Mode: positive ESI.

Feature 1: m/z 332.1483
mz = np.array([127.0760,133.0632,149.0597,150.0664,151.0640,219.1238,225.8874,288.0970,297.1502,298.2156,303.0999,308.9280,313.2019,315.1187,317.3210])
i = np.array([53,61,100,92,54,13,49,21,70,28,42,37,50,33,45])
label = ["C7H11O2+","C9H9O+ loss of C9H13NO4","C9H9O2+ loss of C9H13NO3","","","","","","","","","","","",""]
Ion formula probably C18H22NO5+. A better scan would help confirm this. Estimated probability 0.76. Retention 3.8 min.
Possible structures for C18H18O5 [M+NH4]+ (probability): Diethylene glycol dibenzoate, O=C(OCCOCCOC(=O)c1ccccc1)c1ccccc1 0.22; other 0.78

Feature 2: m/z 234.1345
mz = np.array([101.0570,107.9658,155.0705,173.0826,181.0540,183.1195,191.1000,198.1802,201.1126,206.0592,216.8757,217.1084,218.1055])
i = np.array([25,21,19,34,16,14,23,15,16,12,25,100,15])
Composition C10H20NO5+; not identified further. A better scan would help confirm this. Some main peaks are unassigned, so the spectrum may be mixed. Retention 2.9 min.

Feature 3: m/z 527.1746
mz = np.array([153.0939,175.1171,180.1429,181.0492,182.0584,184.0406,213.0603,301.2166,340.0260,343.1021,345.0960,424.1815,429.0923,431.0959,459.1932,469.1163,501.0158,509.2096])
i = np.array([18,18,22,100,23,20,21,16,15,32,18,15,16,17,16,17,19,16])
label = ["","","","C9H9O4+","","","C6H13O8+","","","C15H19O9+ loss of C9H12O4","C18H17O7+ loss of C6H14O6","","","C21H19O10+ loss of C3H12O3","","","",""]
Likely formula C24H30O13 ([M+H]+, ion C24H31O13+). A better scan would help confirm this. Estimated probability 0.77. Retention 3.4 min.
Possible structures for C24H30O13 [M+H]+ (probability): COc1cc(C(=O)OCC2OC(Oc3cc(OC)c(OC)c(OC)c3)C(O)C(O)C2O)cc(OC)c1O 0.16; COc1cc(OC)c(OC2OC(COC(=O)c3cc(OC)c(O)c(OC)c3)C(O)C(O)C2O)c(OC)c1 (in silico) 0.03; other 0.81

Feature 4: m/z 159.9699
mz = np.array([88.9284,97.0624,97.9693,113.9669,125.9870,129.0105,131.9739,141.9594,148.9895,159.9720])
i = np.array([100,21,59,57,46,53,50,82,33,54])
Losses from the precursor: H2O to 141.9594, CO to 131.9739. No formula scored well. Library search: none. Retention 2.3 min.

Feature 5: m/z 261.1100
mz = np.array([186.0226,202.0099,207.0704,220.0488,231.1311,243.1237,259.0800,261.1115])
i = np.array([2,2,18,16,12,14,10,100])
Ion formula probably C13H18NaO4+. A better scan would help confirm this. Retention 4.1 min.

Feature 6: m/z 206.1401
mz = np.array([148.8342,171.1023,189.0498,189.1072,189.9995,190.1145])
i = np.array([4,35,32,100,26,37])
Ion formula probably C9H20NO4+. A better scan would help confirm this. Some main peaks are unassigned, so the spectrum may be mixed. Retention 3.3 min.

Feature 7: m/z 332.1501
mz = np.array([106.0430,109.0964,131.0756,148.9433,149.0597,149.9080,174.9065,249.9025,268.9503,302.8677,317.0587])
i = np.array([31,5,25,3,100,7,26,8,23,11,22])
Ion formula probably C18H22NO5+. Retention 1.8 min.

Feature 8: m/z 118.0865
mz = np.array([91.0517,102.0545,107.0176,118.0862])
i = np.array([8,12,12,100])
Ion formula probably C5H12NO2+. Retention 2.6 min.

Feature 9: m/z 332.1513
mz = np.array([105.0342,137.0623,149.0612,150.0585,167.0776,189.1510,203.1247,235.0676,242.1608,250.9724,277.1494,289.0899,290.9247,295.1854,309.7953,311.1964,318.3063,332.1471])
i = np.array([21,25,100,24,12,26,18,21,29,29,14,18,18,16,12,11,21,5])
Ion formula probably C18H22NO5+. A better scan would help confirm this. Some main peaks are unassigned, so the spectrum may be mixed. Retention 3.9 min.

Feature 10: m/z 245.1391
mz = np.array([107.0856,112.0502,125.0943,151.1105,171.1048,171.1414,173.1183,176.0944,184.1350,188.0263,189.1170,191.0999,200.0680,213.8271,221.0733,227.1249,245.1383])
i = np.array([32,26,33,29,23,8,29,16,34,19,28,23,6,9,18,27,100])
Composition C12H21O5+; not identified further. A better scan would help confirm this. Some main peaks are unassigned, so the spectrum may be mixed. Retention 3.0 min.

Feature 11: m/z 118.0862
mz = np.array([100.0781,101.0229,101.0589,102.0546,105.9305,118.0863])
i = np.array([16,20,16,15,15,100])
Composition C5H12NO2+; not identified further. Retention 3.7 min.

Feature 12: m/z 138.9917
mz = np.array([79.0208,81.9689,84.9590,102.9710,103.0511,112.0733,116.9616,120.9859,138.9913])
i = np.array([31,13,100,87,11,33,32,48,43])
Reads as calcium adduct ion (CaCH7O5+). A better scan would help confirm this. Estimated probability 0.84. Retention 2.4 min.

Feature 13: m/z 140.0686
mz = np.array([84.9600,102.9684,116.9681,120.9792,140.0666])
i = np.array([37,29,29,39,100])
Composition C5H11NNaO2+; not identified further. This ion alone may not settle the call. Retention 4.4 min.

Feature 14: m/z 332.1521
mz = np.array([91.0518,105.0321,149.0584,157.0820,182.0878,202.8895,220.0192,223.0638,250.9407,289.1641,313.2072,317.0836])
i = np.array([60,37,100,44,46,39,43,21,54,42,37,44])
Ion formula probably C18H22NO5+. A better scan would help confirm this. Some main peaks are unassigned, so the spectrum may be mixed. Retention 4.0 min.

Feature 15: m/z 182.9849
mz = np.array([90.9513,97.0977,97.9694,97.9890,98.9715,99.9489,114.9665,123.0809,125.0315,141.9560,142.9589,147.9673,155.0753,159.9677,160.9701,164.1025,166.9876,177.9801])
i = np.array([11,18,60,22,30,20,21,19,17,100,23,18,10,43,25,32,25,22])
Reads as inorganic or metal-containing ion. A better scan would help confirm this. Estimated probability 0.78. Retention 2.0 min.

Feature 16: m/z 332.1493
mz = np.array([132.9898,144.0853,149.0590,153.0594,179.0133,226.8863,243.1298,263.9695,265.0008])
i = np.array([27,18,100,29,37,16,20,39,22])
Ion formula probably C18H22NO5+. Retention 1.8 min.

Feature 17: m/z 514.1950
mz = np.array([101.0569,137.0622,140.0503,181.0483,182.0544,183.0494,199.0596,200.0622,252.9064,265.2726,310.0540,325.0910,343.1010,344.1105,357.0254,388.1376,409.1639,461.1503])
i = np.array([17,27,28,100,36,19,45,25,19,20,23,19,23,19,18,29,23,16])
label = ["","","","C9H9O4+","","C5H11O7+","C9H11O5+","","","","C13H12NO8+","C15H17O8+ loss of C8H15NO4","C15H19O9+ loss of C8H13NO3","","","C20H22NO7+ loss of C3H10O5","",""]
Ion formula probably C23H32NO12+. A better scan would help confirm this. Estimated probability 0.87. Retention 3.0 min.

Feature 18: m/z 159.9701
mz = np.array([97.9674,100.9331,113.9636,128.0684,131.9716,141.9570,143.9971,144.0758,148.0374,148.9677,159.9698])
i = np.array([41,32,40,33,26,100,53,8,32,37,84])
Ion formula probably C4H2NO4S+. A better scan would help confirm this. Retention 1.6 min.

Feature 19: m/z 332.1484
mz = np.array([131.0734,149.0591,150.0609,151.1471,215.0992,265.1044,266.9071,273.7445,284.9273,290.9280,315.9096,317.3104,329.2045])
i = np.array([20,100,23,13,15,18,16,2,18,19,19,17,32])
Ion formula probably C18H22NO5+. A better scan would help confirm this. Some main peaks are unassigned, so the spectrum may be mixed. Retention 1.9 min.

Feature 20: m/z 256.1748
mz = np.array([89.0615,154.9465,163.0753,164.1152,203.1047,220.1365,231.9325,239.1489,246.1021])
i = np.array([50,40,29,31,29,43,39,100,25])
Composition C10H26NO6+; not identified further. A better scan would help confirm this. Some main peaks are unassigned, so the spectrum may be mixed. Retention 1.9 min.

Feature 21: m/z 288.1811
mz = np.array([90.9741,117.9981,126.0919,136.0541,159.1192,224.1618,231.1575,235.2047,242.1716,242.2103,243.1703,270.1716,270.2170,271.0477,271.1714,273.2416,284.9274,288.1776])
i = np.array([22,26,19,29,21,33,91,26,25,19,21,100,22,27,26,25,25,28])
Ion formula probably C14H26NO5+. Some main peaks are unassigned, so the spectrum may be mixed. Retention 3.8 min.

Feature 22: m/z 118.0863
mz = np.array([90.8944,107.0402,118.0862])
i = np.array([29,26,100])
Composition C5H12NO2+; not identified further. A better scan would help confirm this. Retention 3.7 min.

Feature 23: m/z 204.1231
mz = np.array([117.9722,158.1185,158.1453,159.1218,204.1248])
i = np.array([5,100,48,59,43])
Composition C9H18NO4+; not identified further. Retention 2.7 min.

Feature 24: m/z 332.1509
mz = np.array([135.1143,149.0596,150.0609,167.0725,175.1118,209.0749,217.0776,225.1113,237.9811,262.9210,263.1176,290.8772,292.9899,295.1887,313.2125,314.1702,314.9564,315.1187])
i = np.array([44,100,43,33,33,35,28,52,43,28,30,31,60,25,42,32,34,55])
Ion formula probably C18H22NO5+. A better scan would help confirm this. Some main peaks are unassigned, so the spectrum may be mixed. Retention 4.4 min.

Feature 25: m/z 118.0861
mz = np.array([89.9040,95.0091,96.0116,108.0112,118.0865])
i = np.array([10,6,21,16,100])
Ion formula probably C5H12NO2+. Retention 3.6 min.

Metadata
Species: Homo sapiens
Acquired on: maXis
Material: skin swab, Armpit
Time: week 9
Treatment: personal products resumed
Method: C18 positive ESI, maXis Q-TOF
Clinical group: healthy
Title: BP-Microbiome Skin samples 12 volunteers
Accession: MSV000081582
